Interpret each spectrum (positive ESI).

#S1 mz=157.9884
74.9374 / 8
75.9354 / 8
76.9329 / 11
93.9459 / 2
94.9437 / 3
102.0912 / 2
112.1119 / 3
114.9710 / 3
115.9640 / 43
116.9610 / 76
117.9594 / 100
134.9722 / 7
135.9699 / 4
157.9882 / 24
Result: Likely inorganic or metal-containing ion. (p = 0.80). tR 7.4 min. CE 30.

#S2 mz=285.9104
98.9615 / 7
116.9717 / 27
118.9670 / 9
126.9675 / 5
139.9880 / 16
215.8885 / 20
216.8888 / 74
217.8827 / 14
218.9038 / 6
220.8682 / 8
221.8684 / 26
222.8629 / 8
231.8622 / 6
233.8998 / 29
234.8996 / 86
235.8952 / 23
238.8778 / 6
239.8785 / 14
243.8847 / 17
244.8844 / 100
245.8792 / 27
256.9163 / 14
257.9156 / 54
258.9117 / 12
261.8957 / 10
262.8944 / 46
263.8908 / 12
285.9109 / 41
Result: Likely inorganic or metal-containing ion. (p = 0.80). tR 7.4 min. CE 30.

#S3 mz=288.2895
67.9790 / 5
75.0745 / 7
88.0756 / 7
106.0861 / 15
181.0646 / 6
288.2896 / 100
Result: The ion is C17H38NO2+. (p = 0.99). tR 7.8 min. CE 30.
Ranked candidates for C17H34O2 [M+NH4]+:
Methyl hexadecanoate, CCCCCCCCCCCCCCCC(=O)OC, p=0.30
FA 17:0, CCCCCCCCCCCCCCCCC(=O)O, p=0.12
not listed, p=0.58
Assigned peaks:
m/z 288.2896 C17H38NO2+ (precursor)
m/z 106.0861 C4H12NO2+ loss of C13H26
m/z 88.0756 C4H10NO+

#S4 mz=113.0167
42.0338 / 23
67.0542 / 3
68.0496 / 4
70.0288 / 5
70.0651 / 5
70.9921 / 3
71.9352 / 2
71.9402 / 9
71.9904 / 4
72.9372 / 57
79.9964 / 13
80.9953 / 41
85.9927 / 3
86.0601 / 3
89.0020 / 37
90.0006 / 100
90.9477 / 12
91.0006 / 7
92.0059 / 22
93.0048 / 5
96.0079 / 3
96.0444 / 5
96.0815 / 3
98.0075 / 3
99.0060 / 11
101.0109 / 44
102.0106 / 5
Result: No confident match or formula. The spectrum may be mixed. tR 8.0 min. CE 30.

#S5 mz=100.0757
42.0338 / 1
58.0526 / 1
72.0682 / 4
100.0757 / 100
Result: Ion formula probably C5H10NO+. tR 8.0 min. CE 30.

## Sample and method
Source: Lacticaseibacillus casei
Instrument: Thermo Orbitrap Exploris 120
Treatment: hydrogen peroxide oxidative stress
Dose: 1.5 mM
Material: bacterial cells
Medium: MRS
Time: 2 hours
Genotype: evolved strain
Method: positive ion mode, reversed phase
Study: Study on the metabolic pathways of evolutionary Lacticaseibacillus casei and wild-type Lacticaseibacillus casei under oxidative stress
